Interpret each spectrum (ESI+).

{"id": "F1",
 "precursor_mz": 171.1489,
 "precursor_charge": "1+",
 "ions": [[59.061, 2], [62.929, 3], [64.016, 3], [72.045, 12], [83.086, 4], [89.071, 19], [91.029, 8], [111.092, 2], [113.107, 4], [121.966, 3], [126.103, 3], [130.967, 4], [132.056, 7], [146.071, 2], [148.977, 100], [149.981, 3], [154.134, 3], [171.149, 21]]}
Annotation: Ion formula C9H19N2O+; adduct and structure open. This scan alone may not settle the call. Some main peaks are unassigned, so the spectrum may be mixed. Eluted at 6.6 min.

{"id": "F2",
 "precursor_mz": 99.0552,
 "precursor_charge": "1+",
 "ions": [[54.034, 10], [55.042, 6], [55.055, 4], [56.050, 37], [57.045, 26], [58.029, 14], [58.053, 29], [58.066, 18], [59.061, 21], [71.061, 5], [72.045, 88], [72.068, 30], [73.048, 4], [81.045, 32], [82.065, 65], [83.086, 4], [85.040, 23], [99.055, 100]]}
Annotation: C4H7N2O+; most likely C4H6N2O as [M+H]+. No structure assigned. Estimated probability 0.90. Eluted at 6.6 min.

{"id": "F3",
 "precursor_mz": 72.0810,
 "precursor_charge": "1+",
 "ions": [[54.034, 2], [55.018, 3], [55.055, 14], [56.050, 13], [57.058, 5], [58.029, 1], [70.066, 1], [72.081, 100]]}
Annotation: C4H10N+; most likely C4H9N as [M+H]+. No structure assigned. Estimated probability 0.91. Eluted at 6.6 min.
Candidates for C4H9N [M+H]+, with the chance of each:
Pyrrolidine, C1CCNC1, p=0.26
3-Buten-1-amine, C=CCCN, p=0.08
cyclopropyl(methanidyl)azanium, [CH2-][NH2+]C1CC1, p=0.03
none of these, p=0.63

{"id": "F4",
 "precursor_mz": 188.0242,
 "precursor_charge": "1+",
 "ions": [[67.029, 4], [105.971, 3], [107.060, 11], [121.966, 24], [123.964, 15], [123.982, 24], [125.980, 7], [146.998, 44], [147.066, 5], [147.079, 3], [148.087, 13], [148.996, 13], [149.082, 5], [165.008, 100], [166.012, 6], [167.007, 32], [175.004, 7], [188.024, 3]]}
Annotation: Probably not a sample metabolite as such: iron adduct ion, FeC5H12N2O2+. Estimated probability 0.65. Eluted at 6.6 min.

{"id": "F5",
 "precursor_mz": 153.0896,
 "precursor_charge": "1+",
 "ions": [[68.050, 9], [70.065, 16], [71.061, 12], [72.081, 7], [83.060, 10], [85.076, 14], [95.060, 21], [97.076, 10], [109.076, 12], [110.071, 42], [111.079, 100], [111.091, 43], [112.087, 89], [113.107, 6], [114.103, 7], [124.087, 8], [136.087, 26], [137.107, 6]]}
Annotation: Losses from the precursor: C2H2O to 111.079. Eluted at 6.6 min.

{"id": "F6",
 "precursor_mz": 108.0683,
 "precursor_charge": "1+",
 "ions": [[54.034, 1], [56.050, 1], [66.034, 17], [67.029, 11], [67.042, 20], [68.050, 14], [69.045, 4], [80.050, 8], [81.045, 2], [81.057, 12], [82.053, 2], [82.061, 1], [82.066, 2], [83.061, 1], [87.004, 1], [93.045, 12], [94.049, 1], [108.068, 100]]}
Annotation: Losses from the precursor: HCN to 81.057. Eluted at 6.7 min.

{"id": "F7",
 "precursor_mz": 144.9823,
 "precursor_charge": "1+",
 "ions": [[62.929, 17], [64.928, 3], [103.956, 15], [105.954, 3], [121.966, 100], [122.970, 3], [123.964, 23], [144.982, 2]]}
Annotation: Reads as inorganic or metal-containing ion. Estimated probability 0.80. Eluted at 6.7 min.

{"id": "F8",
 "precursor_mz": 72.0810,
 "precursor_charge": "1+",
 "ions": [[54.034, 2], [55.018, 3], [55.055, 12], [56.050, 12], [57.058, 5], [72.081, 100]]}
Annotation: C4H10N+; most likely C4H9N as [M+H]+. No structure assigned. Estimated probability 0.91. Eluted at 6.8 min.
Candidates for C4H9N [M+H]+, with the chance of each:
Pyrrolidine, C1CCNC1, p=0.43
3-Buten-1-amine, C=CCCN, p=0.08
cyclopropyl(methanidyl)azanium, [CH2-][NH2+]C1CC1, p=0.03
none of these, p=0.46

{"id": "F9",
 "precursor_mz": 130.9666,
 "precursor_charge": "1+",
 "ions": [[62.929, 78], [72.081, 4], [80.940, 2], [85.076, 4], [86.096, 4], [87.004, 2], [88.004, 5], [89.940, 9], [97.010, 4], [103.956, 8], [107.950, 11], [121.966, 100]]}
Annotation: Probably not a sample metabolite as such: copper adduct ion, CuC3H4N2+. Estimated probability 0.93. Eluted at 6.8 min.

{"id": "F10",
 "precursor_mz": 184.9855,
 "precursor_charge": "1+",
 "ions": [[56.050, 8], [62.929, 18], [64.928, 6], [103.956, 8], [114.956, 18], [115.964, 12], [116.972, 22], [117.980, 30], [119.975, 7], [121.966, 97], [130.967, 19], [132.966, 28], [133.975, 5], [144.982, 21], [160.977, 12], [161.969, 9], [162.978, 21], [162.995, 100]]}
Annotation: Reads as inorganic or metal-containing ion. Estimated probability 0.80. Eluted at 6.8 min.

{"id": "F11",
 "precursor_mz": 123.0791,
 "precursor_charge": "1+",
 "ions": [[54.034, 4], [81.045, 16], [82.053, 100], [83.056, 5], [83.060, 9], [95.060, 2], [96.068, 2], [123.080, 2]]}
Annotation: Unassigned. Eluted at 6.9 min.

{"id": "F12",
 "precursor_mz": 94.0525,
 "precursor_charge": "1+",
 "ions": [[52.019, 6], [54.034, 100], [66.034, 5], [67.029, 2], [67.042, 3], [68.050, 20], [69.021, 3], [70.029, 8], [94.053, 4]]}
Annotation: No confident match or formula. Eluted at 6.9 min.

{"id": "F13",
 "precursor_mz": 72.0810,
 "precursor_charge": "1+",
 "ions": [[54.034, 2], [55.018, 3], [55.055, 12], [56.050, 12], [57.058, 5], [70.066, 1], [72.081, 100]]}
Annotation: Peaks explained: 56.050 C3H6N+, 55.055 C4H7+. C4H10N+; most likely C4H9N as [M+H]+. No structure assigned. Estimated probability 0.91. Eluted at 6.9 min.
Candidates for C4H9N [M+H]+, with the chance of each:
Pyrrolidine, C1CCNC1, p=0.43
3-Buten-1-amine, C=CCCN, p=0.08
cyclopropyl(methanidyl)azanium, [CH2-][NH2+]C1CC1, p=0.03
none of these, p=0.46

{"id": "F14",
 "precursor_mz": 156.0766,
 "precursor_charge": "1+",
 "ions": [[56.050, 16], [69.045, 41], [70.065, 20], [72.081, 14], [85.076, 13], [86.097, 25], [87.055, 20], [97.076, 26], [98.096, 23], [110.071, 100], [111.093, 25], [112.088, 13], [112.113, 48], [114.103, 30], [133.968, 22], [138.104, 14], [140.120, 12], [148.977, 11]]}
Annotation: [M+H]+ of C6H9N3O2; best candidate, uncertain: histidine, NC(Cc1c[nH]cn1)C(=O)O. Estimated probability 0.61. Eluted at 7.0 min.
Candidates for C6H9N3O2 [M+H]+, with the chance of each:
histidine, NC(Cc1c[nH]cn1)C(=O)O, p=0.61
none of these, p=0.39

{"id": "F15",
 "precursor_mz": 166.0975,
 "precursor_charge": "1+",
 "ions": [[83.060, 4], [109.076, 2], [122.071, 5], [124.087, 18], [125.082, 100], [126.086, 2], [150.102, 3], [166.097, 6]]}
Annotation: Best ion formula, uncertain: C8H12N3O+. This spectrum alone may not be enough to confirm it. Eluted at 7.0 min.

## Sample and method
Instrument: Q-Exactive
Study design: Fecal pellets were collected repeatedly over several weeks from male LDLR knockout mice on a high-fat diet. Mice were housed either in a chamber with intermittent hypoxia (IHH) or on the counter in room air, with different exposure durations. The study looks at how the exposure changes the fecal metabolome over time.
Run type: blank
Title: Mouse Fecal Metabolites
Tags: Mouse, Fecal, Feces
